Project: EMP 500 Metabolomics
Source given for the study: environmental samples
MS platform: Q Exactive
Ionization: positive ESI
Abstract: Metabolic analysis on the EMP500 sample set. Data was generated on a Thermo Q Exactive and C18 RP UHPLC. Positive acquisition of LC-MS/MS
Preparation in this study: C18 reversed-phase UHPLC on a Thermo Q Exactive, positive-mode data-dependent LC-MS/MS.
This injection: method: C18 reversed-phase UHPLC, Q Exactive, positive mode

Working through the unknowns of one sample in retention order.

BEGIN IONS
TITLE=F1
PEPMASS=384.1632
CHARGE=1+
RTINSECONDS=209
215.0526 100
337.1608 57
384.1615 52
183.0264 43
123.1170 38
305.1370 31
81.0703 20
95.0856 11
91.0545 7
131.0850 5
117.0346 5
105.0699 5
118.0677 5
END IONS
Likely formula C16H27NO8 ([M+Na]+, ion C16H27NNaO8+).
Assigned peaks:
384.1615 precursor
305.1370 C15H22NaO5+
215.0526 C7H12NaO6+
183.0264 C6H8NaO5+
131.0850 C10H11+
123.1170 C9H15+
105.0699 C8H9+
95.0856 C7H11+
91.0545 C7H7+
81.0703 C6H9+

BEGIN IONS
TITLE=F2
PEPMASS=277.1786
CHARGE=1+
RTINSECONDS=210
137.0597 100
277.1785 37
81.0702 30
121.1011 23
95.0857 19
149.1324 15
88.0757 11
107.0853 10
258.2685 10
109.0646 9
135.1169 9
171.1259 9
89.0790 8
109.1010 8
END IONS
Ion formula probably C17H25O3+. This scan alone may not settle the call.
Assigned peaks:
277.1785 precursor
149.1324 C11H17+
137.0597 C8H9O2+
135.1169 C10H15+
121.1011 C9H13+
109.1010 C8H13+
109.0646 C7H9O+
107.0853 C8H11+
95.0857 C7H11+
81.0702 C6H9+

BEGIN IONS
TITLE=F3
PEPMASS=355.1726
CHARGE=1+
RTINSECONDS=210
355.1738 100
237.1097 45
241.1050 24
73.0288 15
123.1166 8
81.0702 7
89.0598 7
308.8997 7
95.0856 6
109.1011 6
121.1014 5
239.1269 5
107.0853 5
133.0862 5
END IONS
Likely formula C16H28O7 ([M+Na]+, ion C16H28NaO7+).
Assigned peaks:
355.1738 precursor
241.1050 C10H18NaO5+
237.1097 C11H18NaO4+
133.0862 C6H13O3+
123.1166 C9H15+
121.1014 C9H13+
109.1011 C8H13+
107.0853 C8H11+
95.0856 C7H11+
89.0598 C4H9O2+
81.0702 C6H9+
73.0288 C3H5O2+

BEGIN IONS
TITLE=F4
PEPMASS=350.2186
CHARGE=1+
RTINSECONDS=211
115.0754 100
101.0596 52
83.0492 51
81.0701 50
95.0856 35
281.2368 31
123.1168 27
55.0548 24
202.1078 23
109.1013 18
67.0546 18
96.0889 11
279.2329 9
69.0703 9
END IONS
Ion formula probably C16H32NO7+. This scan alone may not settle the call.
Assigned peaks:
202.1078 C9H16NO4+
123.1168 C9H15+
115.0754 C6H11O2+
109.1013 C8H13+
101.0596 C5H9O2+
95.0856 C7H11+
83.0492 C5H7O+
81.0701 C6H9+
69.0703 C5H9+
67.0546 C5H7+
55.0548 C4H7+

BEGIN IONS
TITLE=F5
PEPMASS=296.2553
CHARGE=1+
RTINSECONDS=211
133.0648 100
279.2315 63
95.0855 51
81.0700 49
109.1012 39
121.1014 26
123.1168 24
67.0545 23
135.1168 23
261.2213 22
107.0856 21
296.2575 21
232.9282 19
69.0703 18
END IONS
Small ions: 95.0855 C7H11+, 81.0700 C6H9+, 69.0703 C5H9+, 67.0545 C5H7+. No formula scored well. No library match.

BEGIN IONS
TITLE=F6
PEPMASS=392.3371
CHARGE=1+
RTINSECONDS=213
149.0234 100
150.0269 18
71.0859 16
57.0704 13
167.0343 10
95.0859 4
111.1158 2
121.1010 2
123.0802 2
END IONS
Ion formula probably C21H46NO5+. This ion alone may not settle the call.

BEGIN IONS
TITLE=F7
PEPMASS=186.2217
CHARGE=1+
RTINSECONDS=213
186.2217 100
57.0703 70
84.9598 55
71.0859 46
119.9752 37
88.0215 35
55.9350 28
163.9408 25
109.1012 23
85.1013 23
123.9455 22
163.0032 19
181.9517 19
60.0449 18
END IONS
Composition C12H28N+; not identified further. Some main peaks are unassigned, so the spectrum may be mixed.

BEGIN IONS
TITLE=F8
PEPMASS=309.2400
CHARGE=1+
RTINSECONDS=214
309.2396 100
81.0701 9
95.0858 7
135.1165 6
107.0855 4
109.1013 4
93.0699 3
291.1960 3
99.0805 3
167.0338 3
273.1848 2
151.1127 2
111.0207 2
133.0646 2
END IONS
Small ions: 109.1013 C8H13+, 107.0855 C8H11+, 99.0805 C6H11O+, 95.0858 C7H11+, 93.0699 C7H9+, 81.0701 C6H9+. No formula scored well. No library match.

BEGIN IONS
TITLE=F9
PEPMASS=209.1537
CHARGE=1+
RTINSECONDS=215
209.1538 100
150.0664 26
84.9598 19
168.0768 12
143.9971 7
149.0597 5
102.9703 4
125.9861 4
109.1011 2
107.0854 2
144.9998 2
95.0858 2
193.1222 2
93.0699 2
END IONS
Composition C13H21O2+; not identified further. This scan alone may not settle the call.

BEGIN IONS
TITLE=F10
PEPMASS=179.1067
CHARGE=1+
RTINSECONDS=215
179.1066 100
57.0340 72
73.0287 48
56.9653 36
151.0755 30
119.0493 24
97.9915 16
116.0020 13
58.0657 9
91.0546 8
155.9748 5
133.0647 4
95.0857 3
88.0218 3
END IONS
Likely formula C11H14O2 ([M+H]+, ion C11H15O2+).
Possible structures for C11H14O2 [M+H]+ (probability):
1-(4-ethoxyphenyl)propan-1-one, CCOc1ccc(C(=O)CC)cc1, p=0.10
other, p=0.90
Assigned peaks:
179.1066 precursor
151.0755 C9H11O2+
133.0647 C9H9O+
119.0493 C8H7O+
95.0857 C7H11+
91.0546 C7H7+
73.0287 C3H5O2+
57.0340 C3H5O+

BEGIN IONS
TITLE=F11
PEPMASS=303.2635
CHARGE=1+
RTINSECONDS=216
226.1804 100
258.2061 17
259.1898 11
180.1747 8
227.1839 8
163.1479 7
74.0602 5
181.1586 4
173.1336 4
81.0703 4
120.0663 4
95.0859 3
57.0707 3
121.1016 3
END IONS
Tentatively Gly-C14:0, CCCCCCCCCCCCCC(=O)NCC(=O)O or a related isomer (C16H31NO3, [M+NH4]+).
Possible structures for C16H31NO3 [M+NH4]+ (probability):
Gly-C14:0, CCCCCCCCCCCCCC(=O)NCC(=O)O, p=0.09
CC(C)NC(=O)CCCCCCCCCCCC(=O)O (in silico), p=0.03
other, p=0.88
Assigned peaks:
258.2061 C14H28NO3+
226.1804 C13H24NO2+
163.1479 C12H19+
81.0703 C6H9+
74.0602 C3H8NO+

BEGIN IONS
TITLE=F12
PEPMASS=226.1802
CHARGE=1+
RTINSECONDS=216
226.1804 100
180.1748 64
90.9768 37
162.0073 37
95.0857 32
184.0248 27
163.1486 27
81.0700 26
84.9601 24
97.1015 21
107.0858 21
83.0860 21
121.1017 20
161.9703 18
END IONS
Ion formula probably C13H24NO2+.
Assigned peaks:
226.1804 precursor
180.1748 C12H22N+
163.1486 C12H19+
121.1017 C9H13+
107.0858 C8H11+
97.1015 C7H13+
95.0857 C7H11+
83.0860 C6H11+
81.0700 C6H9+

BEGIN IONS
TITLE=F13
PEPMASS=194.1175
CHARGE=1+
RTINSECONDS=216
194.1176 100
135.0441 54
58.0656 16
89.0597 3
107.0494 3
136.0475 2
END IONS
Likely formula C11H16NO2 ([M]+, ion C11H16NO2+).
Possible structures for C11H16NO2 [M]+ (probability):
(4-carboxyphenyl)methyl-trimethylazanium, C[N+](C)(C)Cc1ccc(C(=O)O)cc1, p=0.57
(3-carboxyphenyl)methyl-trimethylazanium, C[N+](C)(C)Cc1cccc(C(=O)O)c1, p=0.06
other, p=0.37
Assigned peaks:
194.1176 precursor
135.0441 C8H7O2+
107.0494 C7H7O+
58.0656 C3H8N+

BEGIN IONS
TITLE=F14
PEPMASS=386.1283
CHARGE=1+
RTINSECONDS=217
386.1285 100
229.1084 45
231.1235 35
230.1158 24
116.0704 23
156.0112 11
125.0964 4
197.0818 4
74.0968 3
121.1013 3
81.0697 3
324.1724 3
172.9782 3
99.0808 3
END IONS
Likely formula C18H19N5O3S ([M+H]+, ion C18H20N5O3S+).
Possible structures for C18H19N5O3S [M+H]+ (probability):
Nc1ccc(S(=O)(=O)Nc2nc3ccccc3nc2N2CCOCC2)cc1, p=0.26
other, p=0.74
Assigned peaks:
386.1285 precursor
231.1235 C12H15N4O+
230.1158 C12H14N4O+•
229.1084 C12H13N4O+
197.0818 C11H9N4+
156.0112 C6H6NO2S+
125.0964 C8H13O+
121.1013 C9H13+
116.0704 C5H10NO2+
99.0808 C6H11O+
81.0697 C6H9+
74.0968 C4H12N+

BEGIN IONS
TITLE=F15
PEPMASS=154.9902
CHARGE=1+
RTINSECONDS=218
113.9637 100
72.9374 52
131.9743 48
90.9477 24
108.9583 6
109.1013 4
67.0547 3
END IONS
Reads as inorganic or metal-containing ion.

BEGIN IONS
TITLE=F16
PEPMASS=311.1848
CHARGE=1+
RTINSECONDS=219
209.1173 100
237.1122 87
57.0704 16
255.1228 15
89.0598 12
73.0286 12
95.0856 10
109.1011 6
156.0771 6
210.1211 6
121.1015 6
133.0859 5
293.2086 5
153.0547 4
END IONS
Likely formula C17H26O5 ([M+H]+, ion C17H27O5+). This scan alone may not settle the call.
Assigned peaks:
255.1228 C13H19O5+
237.1122 C13H17O4+
209.1173 C12H17O3+
153.0547 C8H9O3+
121.1015 C9H13+
109.1011 C8H13+
95.0856 C7H11+
73.0286 C3H5O2+
57.0704 C4H9+

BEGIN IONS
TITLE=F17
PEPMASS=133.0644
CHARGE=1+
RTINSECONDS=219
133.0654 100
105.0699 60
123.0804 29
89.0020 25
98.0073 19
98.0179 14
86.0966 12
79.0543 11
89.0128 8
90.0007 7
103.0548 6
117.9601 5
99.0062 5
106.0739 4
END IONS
Mass differences fit CO to 105.0699. Small ions: 105.0699 C8H9+, 103.0548 C8H7+, 86.0966 C5H12N+, 79.0543 C6H7+. No formula scored well. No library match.

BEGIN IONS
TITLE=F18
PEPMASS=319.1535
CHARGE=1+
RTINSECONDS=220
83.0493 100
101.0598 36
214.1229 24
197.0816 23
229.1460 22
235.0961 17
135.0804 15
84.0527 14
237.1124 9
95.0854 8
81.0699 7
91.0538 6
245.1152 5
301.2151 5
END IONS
Ion formula probably C18H23O5+.
Assigned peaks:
237.1124 C13H17O4+
235.0961 C13H15O4+
197.0816 C10H13O4+
135.0804 C9H11O+
101.0598 C5H9O2+
95.0854 C7H11+
91.0538 C7H7+
83.0493 C5H7O+
81.0699 C6H9+

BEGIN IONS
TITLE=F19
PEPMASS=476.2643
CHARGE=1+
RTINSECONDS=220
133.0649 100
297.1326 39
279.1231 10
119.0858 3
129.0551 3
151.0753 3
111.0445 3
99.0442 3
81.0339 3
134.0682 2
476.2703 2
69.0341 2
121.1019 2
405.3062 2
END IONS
Ion formula probably C26H38NO7+.
Assigned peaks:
297.1326 C15H21O6+
279.1231 C15H19O5+
133.0649 C9H9O+

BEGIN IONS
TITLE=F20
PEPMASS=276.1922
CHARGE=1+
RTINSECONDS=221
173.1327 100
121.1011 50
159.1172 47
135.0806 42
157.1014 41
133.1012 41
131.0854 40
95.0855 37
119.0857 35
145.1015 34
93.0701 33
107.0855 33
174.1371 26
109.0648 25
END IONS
Small ions: 121.1011 C9H13+, 109.0648 C7H9O+, 107.0855 C8H11+, 95.0855 C7H11+, 93.0701 C7H9+. No formula scored well. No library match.

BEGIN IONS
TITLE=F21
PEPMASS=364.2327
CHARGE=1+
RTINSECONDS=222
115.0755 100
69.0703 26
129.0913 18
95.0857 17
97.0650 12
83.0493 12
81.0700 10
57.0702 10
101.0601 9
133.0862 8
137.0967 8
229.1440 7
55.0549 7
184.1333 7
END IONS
Likely formula C17H30O7 ([M+NH4]+, ion C17H34NO7+). This scan alone may not settle the call.
Assigned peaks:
229.1440 C12H21O4+
184.1333 C10H18NO2+
137.0967 C9H13O+
133.0862 C6H13O3+
129.0913 C7H13O2+
115.0755 C6H11O2+
101.0601 C5H9O2+
97.0650 C6H9O+
95.0857 C7H11+
83.0493 C5H7O+
81.0700 C6H9+
69.0703 C5H9+
57.0702 C4H9+
55.0549 C4H7+

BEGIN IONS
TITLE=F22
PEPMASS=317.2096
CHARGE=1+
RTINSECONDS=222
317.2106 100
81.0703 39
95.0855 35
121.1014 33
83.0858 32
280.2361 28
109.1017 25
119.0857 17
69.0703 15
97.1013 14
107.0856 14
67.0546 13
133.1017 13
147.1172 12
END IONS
Ion formula probably C20H29O3+.
Assigned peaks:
317.2106 precursor
147.1172 C11H15+
133.1017 C10H13+
121.1014 C9H13+
119.0857 C9H11+
109.1017 C8H13+
107.0856 C8H11+
97.1013 C7H13+
95.0855 C7H11+
83.0858 C6H11+
81.0703 C6H9+
69.0703 C5H9+
67.0546 C5H7+

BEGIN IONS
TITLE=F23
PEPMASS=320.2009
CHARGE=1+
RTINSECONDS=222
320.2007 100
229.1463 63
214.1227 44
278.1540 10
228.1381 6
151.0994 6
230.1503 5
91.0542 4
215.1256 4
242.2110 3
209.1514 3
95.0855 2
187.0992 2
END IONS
Likely formula C22H25NO ([M+H]+, ion C22H26NO+).
Assigned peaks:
320.2007 precursor
278.1540 C19H20NO+
229.1463 C15H19NO+•
228.1381 C15H18NO+
214.1227 C14H16NO+
91.0542 C7H7+

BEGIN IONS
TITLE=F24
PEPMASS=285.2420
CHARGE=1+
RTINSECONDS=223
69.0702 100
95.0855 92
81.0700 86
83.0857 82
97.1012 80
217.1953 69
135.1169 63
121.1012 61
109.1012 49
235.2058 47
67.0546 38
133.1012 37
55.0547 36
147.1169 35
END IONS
Composition C17H33O3+; not identified further.
Assigned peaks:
235.2058 C16H27O+
217.1953 C16H25+
147.1169 C11H15+
135.1169 C10H15+
133.1012 C10H13+
121.1012 C9H13+
109.1012 C8H13+
97.1012 C7H13+
95.0855 C7H11+
83.0857 C6H11+
81.0700 C6H9+
69.0702 C5H9+
67.0546 C5H7+
55.0547 C4H7+

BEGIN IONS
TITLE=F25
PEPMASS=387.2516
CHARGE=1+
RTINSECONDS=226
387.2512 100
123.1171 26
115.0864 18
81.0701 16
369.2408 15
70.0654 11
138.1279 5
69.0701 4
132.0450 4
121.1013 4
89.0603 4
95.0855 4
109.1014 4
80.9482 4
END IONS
Mass differences fit H2O to 369.2408. Small ions: 138.1279 C9H16N+, 123.1171 C9H15+, 121.1013 C9H13+, 115.0864 C5H11N2O+, 109.1014 C8H13+, 95.0855 C7H11+, 89.0603 C4H9O2+, 81.0701 C6H9+, 70.0654 C4H8N+, 69.0701 C5H9+. No formula scored well. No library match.

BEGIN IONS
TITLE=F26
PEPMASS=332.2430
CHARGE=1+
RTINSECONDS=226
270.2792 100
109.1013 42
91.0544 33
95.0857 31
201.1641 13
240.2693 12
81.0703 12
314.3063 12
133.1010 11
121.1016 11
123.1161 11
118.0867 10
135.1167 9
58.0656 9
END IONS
Likely formula C17H30O5 ([M+NH4]+, ion C17H34NO5+). This scan alone may not settle the call.
Assigned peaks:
201.1641 C15H21+
135.1167 C10H15+
133.1010 C10H13+
123.1161 C9H15+
121.1016 C9H13+
109.1013 C8H13+
95.0857 C7H11+
91.0544 C7H7+
81.0703 C6H9+

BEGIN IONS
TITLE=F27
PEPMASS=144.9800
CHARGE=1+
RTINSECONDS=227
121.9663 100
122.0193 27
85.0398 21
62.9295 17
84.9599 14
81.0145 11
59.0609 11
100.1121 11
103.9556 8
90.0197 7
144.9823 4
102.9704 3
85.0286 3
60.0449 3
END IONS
Mass differences fit C2H4O2 to 84.9599. No formula scored well. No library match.

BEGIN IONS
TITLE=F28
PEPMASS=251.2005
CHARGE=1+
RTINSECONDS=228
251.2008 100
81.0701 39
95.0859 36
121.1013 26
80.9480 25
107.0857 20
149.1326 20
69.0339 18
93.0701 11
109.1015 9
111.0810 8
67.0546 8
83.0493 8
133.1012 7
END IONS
Likely formula C16H26O2 ([M+H]+, ion C16H27O2+).
Assigned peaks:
251.2008 precursor
149.1326 C11H17+
133.1012 C10H13+
121.1013 C9H13+
111.0810 C7H11O+
109.1015 C8H13+
107.0857 C8H11+
95.0859 C7H11+
93.0701 C7H9+
83.0493 C5H7O+
81.0701 C6H9+
69.0339 C4H5O+
67.0546 C5H7+

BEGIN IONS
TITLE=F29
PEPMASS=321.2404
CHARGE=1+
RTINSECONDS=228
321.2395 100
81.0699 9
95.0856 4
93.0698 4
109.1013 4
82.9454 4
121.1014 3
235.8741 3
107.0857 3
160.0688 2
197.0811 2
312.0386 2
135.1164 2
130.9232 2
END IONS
Ion formula probably C18H34NaO3+.
Possible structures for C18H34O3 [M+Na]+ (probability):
FA 18:1+1O, CCCCCCCCC1OC1CCCCCCCC(=O)O, p=0.21
other, p=0.79
Assigned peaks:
321.2395 precursor
135.1164 C10H15+
121.1014 C9H13+
109.1013 C8H13+
107.0857 C8H11+
95.0856 C7H11+
93.0698 C7H9+
81.0699 C6H9+
